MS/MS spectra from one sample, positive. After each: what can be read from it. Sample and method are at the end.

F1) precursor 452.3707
++, 5-20%: 125.0953 [C8H13O+], 97.1007 [C7H13+], 95.0849 [C7H11+], 81.0695 [C6H9+], 109.1006 [C8H13+], 121.1004 [C9H13+], 177.1108, 83.0849 [C6H11+], 57.0698 [C4H9+], 135.1160 [C10H15+], 403.3181 [C26H43O3+], 67.0540 [C5H7+], 107.0848 [C8H11+], 93.0693 [C7H9+], 69.0695 [C5H9+], 71.0850 [C5H11+], 123.1161 [C9H15+], 149.1316 [C11H17+]. +++, 20-50%: 261.2198 [C18H29O+]. ++++, 50-100%: 89.0591, 239.1472, 133.0851.
Result: Best ion formula, uncertain: C27H50NO4+. This ion alone may not settle the call. (p = 0.81). Eluted at 12.0 min.

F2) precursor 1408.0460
+, 0-5%: 254.2826, 109.1005, 704.5295, 97.1006, 123.1159, 111.1161, 302.3026. ++, 5-20%: 284.2931 [C18H38NO+], 266.2827 [C18H36N+], 244.2256 [C14H30NO2+], 492.4744 [C32H62NO2+], 686.5151. ++++, 50-100%: 510.4851 [C32H64NO3+], 528.4956.
Result: Best ion formula, uncertain: C76H147N2O20+. (p = 0.80). Eluted at 12.7 min.
Structure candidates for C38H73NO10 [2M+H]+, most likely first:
Alpha-Galactouronosylceramide II, CCCCCCCCCCCCCCCC(O)C(COC1OC(C(=O)O)C(O)C(O)C1O)NC(=O)C(O)CCCCCCCCCCCC, p=0.30
other, p=0.70

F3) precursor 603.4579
++, 5-20%: 266.1502 [C15H22O4+•], 109.1006 [C8H13+], 95.0849 [C7H11+], 133.1004 [C10H13+], 291.1939 [C18H27O3+], 81.0694 [C6H9+], 57.0699 [C4H9+], 145.1003 [C11H13+], 119.0849 [C9H11+], 255.1726 [C18H23O+], 71.0851 [C5H11+], 107.0850 [C8H11+], 175.1108 [C12H15O+], 531.2448, 83.0851 [C6H11+]. +++, 20-50%: 585.4481 [C37H61O5+], 161.0951 [C11H13O+], 313.2717 [C19H37O3+], 347.2190 [C21H31O4+], 245.1885 [C17H25O+]. ++++, 50-100%: 273.1832 [C18H25O2+], 603.4560 [precursor].
Result: Best ion formula, uncertain: C37H63O6+. Eluted at 12.5 min.

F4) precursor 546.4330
++, 5-20%: 139.1109 [C9H15O+], 133.0852, 121.1005 [C9H13+], 95.0847 [C7H11+], 71.0852 [C5H11+], 57.0698 [C4H9+], 81.0694 [C6H9+], 203.1269 [C10H19O4+], 85.1007 [C6H13+], 101.0590 [C5H9O2+], 241.1410, 83.0849 [C6H11+], 149.0950 [C10H13O+], 97.1005 [C7H13+], 69.0696 [C5H9+], 109.1004 [C8H13+]. +++, 20-50%: 511.3966 [C30H55O6+], 273.1680 [C14H25O5+], 89.0591, 217.1422 [C11H21O4+]. ++++, 50-100%: 268.0775, 313.2718 [C19H37O3+].
Result: The ion is C30H60NO7+. Likely class: Glycerolipids. (p = 1.00). Eluted at 12.1 min.

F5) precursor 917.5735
+, 0-5%: 858.5580. ++, 5-20%: 799.5468, 580.2634 [C34H36N4O5+•], 479.2415 [C30H31N4O2+], 480.2497 [C32H34NO3+], 491.2036, 477.2618, 520.2433, 535.2677 [C33H35N4O3+], 551.2607 [C33H35N4O4+]. +++, 20-50%: 521.2520 [C32H33N4O3+], 552.2700, 547.2308 [C33H31N4O4+], 465.2258, 606.2437. ++++, 50-100%: 503.2413 [C32H31N4O2+], 917.5744 [precursor], 885.5471 [C55H73N4O6+], 579.2568 [C34H35N4O5+], 565.2413 [C33H33N4O5+], 639.2776 [C36H39N4O7+], 607.2514 [C35H35N4O6+].
Result: Best ion formula, uncertain: C56H77N4O7+. (p = 0.54). Eluted at 12.5 min.
Structure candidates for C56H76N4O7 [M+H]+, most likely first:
C=Cc1c(C)c2cc3nc(c4c5nc(cc6[nH]c(cc1[nH]2)c(C)c6CC)C(C)=C5C(=O)OC4(OC)C(=O)OC)C(CCC(=O)OCC=C(C)CCCC(C)CCCC(C)CCCC(C)C)C3C, p=0.27
C=Cc1c2[nH]c(c1C)C=C1N=C(C(=C(O)C(=O)OC)C3=NC(=CC4=NC(=C2)C(C)=C4CC)C(C)=C3C(=O)OC)C(CCC(=O)OCC=C(C)CCCC(C)CCCC(C)CCCC(C)C)C1C, p=0.04
other, p=0.69

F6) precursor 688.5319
+, 0-5%: 670.5183, 67.0539 [C5H7+], 97.1007 [C7H13+], 69.0695, 83.0851, 70.0648, 71.0852, 254.2823, 123.1160, 57.0698, 55.0542. ++, 5-20%: 60.0443 [C2H6NO+], 95.0849 [C7H11+], 81.0694 [C6H9+], 302.3041 [C18H40NO2+], 476.4795 [C32H62NO+], 109.1005 [C8H13+]. +++, 20-50%: 284.2932 [C18H38NO+], 512.5008 [C32H66NO3+], 228.2309 [C14H30NO+], 266.2827 [C18H36N+]. ++++, 50-100%: 494.4904 [C32H64NO2+].
Result: Likely alpha-glucuronyl ceramide, CCCCCCCCCCCCCCCC(O)C(COC1OC(C(=O)O)C(O)C(O)C1O)NC(=O)CCCCCCCCCCCCC or a close isomer (C38H73NO9, [M+H]+). Likely class: Sphingolipids. (p = 0.75). Eluted at 12.7 min.
Structure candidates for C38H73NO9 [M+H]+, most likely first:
alpha-glucuronyl ceramide, CCCCCCCCCCCCCCCC(O)C(COC1OC(C(=O)O)C(O)C(O)C1O)NC(=O)CCCCCCCCCCCCC, p=0.75
other, p=0.25

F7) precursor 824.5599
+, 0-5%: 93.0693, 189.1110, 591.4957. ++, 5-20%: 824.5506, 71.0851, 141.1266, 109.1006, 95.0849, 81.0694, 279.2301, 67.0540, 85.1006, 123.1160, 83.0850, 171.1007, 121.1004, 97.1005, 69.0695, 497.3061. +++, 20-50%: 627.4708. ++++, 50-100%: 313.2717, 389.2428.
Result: By mass alone: 171.1007 C9H15O3+, 141.1266 C9H17O+, 123.1160 C9H15+, 121.1004 C9H13+, 109.1006 C8H13+, 97.1005 C7H13+, 95.0849 C7H11+, 85.1006 C6H13+, 83.0850 C6H11+, 81.0694 C6H9+, 71.0851 C5H11+, 69.0695 C5H9+, 67.0540 C5H7+. No confident formula. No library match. Eluted at 12.7 min.

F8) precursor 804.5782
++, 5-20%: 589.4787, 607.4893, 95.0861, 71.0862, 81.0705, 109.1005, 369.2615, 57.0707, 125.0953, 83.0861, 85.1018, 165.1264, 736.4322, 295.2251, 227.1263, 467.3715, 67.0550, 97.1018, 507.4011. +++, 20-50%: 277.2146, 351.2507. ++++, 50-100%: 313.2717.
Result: By mass alone: 165.1264 C11H17O+, 125.0953 C8H13O+, 109.1005 C8H13+. No confident formula. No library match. Eluted at 12.0 min.

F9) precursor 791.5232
+, 0-5%: 317.2069 [C18H30NaO3+], 85.0279 [C4H5O2+], 313.2717 [C19H37O3+], 91.0384 [C3H7O3+], 243.0825 [C9H16NaO6+], 71.0851 [C5H11+], 97.0278 [C5H5O2+], 61.0283 [C2H5O2+], 95.0849 [C7H11+], 73.0280 [C3H5O2+], 57.0699 [C4H9+], 71.8966, 127.0384 [C6H7O3+], 85.1006 [C6H13+], 81.0694 [C6H9+], 629.4706 [C37H66NaO6+], 69.0331, 109.1004, 83.0851. ++, 5-20%: 535.2844 [C27H44NaO9+]. +++, 20-50%: 497.3056 [C25H46NaO8+]. ++++, 50-100%: 791.5231 [precursor].
Result: Best ion formula, uncertain: C43H76NaO11+. (p = 0.68). Eluted at 12.3 min.

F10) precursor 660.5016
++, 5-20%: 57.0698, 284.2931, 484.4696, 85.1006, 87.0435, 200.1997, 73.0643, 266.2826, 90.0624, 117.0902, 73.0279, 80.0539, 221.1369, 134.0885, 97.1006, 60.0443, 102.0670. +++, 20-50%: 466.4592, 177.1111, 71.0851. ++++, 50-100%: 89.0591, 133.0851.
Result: Mass differences fit C6H8O6 to 484.4696. Formula candidates: C36H70NO9+ (90% of fragment height). Top candidate: [M+H]+ of C36H69NO9. If C36H70NO9+: fragments: 484.4696 C30H62NO3+, 466.4592 C30H60NO2+, 284.2931 C18H38NO+, 266.2826 C18H36N+, 200.1997 C12H26NO+, 117.0902 C6H13O2+, 97.1006 C7H13+, 87.0435 C4H7O2+, 85.1006 C6H13+, 73.0643 C4H9O+, 73.0279 C3H5O2+, 71.0851 C5H11+, 60.0443 C2H6NO+, 57.0698 C4H9+. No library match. Eluted at 12.1 min.

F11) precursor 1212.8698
+, 0-5%: 175.0954 [C8H15O4+], 221.1367 [C10H21O5+], 341.3399 [C22H45O2+], 111.1161 [C8H15+], 161.1162 [C8H17O3+], 113.0589, 115.0746, 125.1318, 385.3648, 130.0854, 1195.8480, 219.1219, 297.3138, 283.1747. ++, 5-20%: 117.0902 [C6H13O2+], 85.1006 [C6H13+], 97.1006 [C7H13+], 131.0696 [C6H11O3+]. +++, 20-50%: 87.0435 [C4H7O2+], 177.1111 [C8H17O4+]. ++++, 50-100%: 89.0591 [C4H9O2+], 133.0851 [C6H13O3+].
Result: Likely formula C60H122O22 ([M+NH4]+, ion C60H126NO22+). (p = 0.81). Eluted at 12.1 min.
Structure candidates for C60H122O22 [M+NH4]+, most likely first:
CCCCCCCCCCCCCCCCCCOCCOCCOCCOCCOCCOCCOCCOCCOCCOCCOCCOCCOCCOCCOCCOCCOCCOCCOCCOCCOCCO, p=0.42
other, p=0.58

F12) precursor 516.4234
+, 0-5%: 83.0851 [C6H11+], 125.0953 [C8H13O+], 97.1006 [C7H13+], 71.9160, 81.0694, 467.3705, 239.2357, 67.0539, 89.0592, 203.1268, 69.0695, 257.2452, 123.1163, 57.0334. ++, 5-20%: 57.0698 [C4H9+], 71.0851 [C5H11+], 95.0850 [C7H11+], 85.1006 [C6H13+], 109.1005 [C8H13+]. +++, 20-50%: 297.2772 [C19H37O2+], 243.1577 [C13H23O4+]. ++++, 50-100%: 313.2718 [C19H37O3+].
Result: Best ion formula, uncertain: C29H58NO6+. Eluted at 12.5 min.

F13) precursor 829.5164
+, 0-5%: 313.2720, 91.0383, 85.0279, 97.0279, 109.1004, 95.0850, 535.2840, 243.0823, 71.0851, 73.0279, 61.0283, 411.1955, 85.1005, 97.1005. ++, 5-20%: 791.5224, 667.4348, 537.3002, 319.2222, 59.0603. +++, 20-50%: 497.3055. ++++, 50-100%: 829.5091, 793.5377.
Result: By mass alone: 91.0383 C3H7O3+, 59.0603 C2H7N2+. No confident formula. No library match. Eluted at 12.6 min.

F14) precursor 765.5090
+, 0-5%: 291.1939 [C18H27O3+], 95.0850 [C7H11+], 81.0694 [C6H9+], 365.2308 [C21H33O5+], 133.1003 [C10H13+], 71.0851 [C5H11+], 57.0698 [C4H9+], 109.1003 [C8H13+], 121.1007 [C9H13+], 107.0852 [C8H11+], 67.0540 [C5H7+], 73.0278 [C3H5O2+], 497.3004, 83.0850 [C6H11+]. ++, 5-20%: 585.4477 [C37H61O5+], 347.2195 [C21H31O4+], 313.2718 [C19H37O3+], 495.2902, 511.2843, 245.1887 [C17H25O+]. +++, 20-50%: 273.1833 [C18H25O2+]. ++++, 50-100%: 765.5065 [precursor].
Result: Best ion formula, uncertain: C43H73O11+. This ion alone may not settle the call. (p = 0.73). Eluted at 12.0 min.

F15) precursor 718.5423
+, 0-5%: 97.1006 [C7H13+], 254.2825 [C17H36N+], 83.0850 [C6H11+], 69.0695, 109.1005, 67.0540, 111.1161, 700.5321, 70.0648, 123.1159, 155.0331, 302.3030, 57.0699. ++, 5-20%: 60.0443 [C2H6NO+], 244.2257 [C14H30NO2+], 492.4746 [C32H62NO2+], 95.0849 [C7H11+], 81.0694 [C6H9+]. +++, 20-50%: 528.4956 [C32H66NO4+], 284.2931 [C18H38NO+], 266.2827 [C18H36N+]. ++++, 50-100%: 510.4851 [C32H64NO3+].
Result: Likely formula C39H75NO10 ([M+H]+, ion C39H76NO10+). Likely class: Sphingolipids. (p = 0.93). Eluted at 12.7 min.
Structure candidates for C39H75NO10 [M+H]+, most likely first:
CCCCCCCCCCCCCCCC(O)C(COC1OC(C(=O)OC)C(O)C(O)C1O)NC(=O)C(O)CCCCCCCCCCCC, p=0.16
other, p=0.84

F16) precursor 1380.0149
+, 0-5%: 95.0848, 672.5015, 254.2829, 109.1005, 97.1007. ++, 5-20%: 284.2932 [C18H38NO+], 266.2826 [C18H36N+], 216.1944 [C12H26NO2+], 464.4442 [C30H58NO2+]. ++++, 50-100%: 482.4541 [C30H60NO3+], 500.4643 [C30H62NO4+].
Result: Probably HexCer 31:1;O4, C37H71NO10, as [2M+H]+. This ion alone may not settle the call. (p = 0.72). Eluted at 12.2 min.

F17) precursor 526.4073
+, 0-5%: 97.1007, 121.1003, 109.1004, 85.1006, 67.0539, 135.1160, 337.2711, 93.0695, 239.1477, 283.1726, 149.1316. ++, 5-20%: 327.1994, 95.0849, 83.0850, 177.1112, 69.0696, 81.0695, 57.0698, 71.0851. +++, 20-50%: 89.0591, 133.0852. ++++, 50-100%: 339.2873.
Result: Formula candidates: C30H56NO6+ (93% of fragment height). If C30H56NO6+: assigned ions: 339.2873 C21H39O3+, 121.1003 C9H13+, 109.1004 C8H13+, 97.1007 C7H13+, 95.0849 C7H11+, 83.0850 C6H11+, 81.0695 C6H9+, 71.0851 C5H11+, 69.0696 C5H9+, 57.0698 C4H9+. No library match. Eluted at 12.0 min.

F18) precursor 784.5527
++, 5-20%: 59.0491 [C3H7O+], 81.0695 [C6H9+], 95.0850 [C7H11+], 107.0849 [C8H11+], 313.2721 [C19H37O3+], 151.1109 [C10H15O+], 67.0540 [C5H7+], 109.1005 [C8H13+], 69.0696 [C5H9+], 93.0693 [C7H9+], 121.1004 [C9H13+], 135.1161 [C10H15+], 97.1005 [C7H13+], 83.0851 [C6H11+], 57.0698 [C4H9+], 125.0953 [C8H13O+], 71.0852 [C5H11+], 89.0593. +++, 20-50%: 351.2513 [C21H35O4+]. ++++, 50-100%: 587.4637 [C37H63O5+], 277.2147 [C18H29O2+], 311.2562 [C19H35O3+].
Result: Best ion formula, uncertain: C43H78NO11+. The call may need more than this one scan. (p = 0.63). Eluted at 12.0 min.

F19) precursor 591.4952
++, 5-20%: 141.1265 [C9H17O+], 121.1004 [C9H13+], 85.1006 [C6H13+], 153.1264 [C10H17O+], 135.1160 [C10H15+], 97.1006 [C7H13+], 123.1160 [C9H15+], 93.0693 [C7H9+]. +++, 20-50%: 169.1576 [C11H21O+], 81.0694 [C6H9+], 71.0851 [C5H11+], 57.0698 [C4H9+], 109.1005 [C8H13+], 279.2302 [C18H31O2+], 67.0539 [C5H7+], 313.2718 [C19H37O3+], 69.0695 [C5H9+], 83.0850 [C6H11+]. ++++, 50-100%: 183.1369 [C11H19O2+], 591.4968 [precursor], 95.0849 [C7H11+], 251.2354 [C17H31O+].
Result: Best ion formula, uncertain: C37H67O5+. (p = 0.65). Eluted at 12.7 min.

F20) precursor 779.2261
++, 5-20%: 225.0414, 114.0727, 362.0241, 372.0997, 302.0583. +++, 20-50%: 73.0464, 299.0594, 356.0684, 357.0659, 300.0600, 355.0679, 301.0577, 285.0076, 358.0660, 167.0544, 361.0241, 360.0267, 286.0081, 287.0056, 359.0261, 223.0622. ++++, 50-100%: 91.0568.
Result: No confident formula. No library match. Eluted at 12.7 min.

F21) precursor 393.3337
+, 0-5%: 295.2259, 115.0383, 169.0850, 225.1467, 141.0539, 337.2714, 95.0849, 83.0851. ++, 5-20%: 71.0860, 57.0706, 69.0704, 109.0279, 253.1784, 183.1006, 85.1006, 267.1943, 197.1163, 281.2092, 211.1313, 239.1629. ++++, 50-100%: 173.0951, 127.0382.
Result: By mass alone: 127.0382 C6H7O3+, 109.0279 C6H5O2+, 85.1006 C6H13+. No confident formula. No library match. Eluted at 12.4 min.

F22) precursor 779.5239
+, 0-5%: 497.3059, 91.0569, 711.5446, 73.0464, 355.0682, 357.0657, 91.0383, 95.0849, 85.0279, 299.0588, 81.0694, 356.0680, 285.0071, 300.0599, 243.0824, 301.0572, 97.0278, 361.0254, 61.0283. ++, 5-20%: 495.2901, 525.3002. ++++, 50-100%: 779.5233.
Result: By mass alone: 97.0278 C5H5O2+, 95.0849 C7H11+, 91.0383 C3H7O3+, 85.0279 C4H5O2+, 81.0694 C6H9+, 61.0283 C2H5O2+. No confident formula. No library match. Eluted at 12.6 min.

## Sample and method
Listed for the study as a whole: environmental samples, Synechococcus
Acquired on: Q Exactive Plus
Preparation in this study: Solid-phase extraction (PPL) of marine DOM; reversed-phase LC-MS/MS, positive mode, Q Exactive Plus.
Method: positive mode MS2, Q Exactive Plus
Material: algal extract
Study: DOM Inter-Laboratory-LCMS-2021-Lab030
Accession: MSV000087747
